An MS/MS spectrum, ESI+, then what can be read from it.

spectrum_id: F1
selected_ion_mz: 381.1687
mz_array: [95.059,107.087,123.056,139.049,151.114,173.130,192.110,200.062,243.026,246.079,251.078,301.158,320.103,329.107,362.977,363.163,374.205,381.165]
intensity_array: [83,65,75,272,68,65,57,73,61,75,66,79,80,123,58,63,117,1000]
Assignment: Small ions: 151.114 C10H15O+, 107.087 C8H11+. Observed at 2.7 min.

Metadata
Source: Homo sapiens
MS platform: maXis
Material: facial skin swab
Extract: ethanol-water 1:1
Clinical group: healthy
Method: C18 reverse phase, ESI positive, maXis
Project: Shiseido skin samples
Tags: skin, beauty products
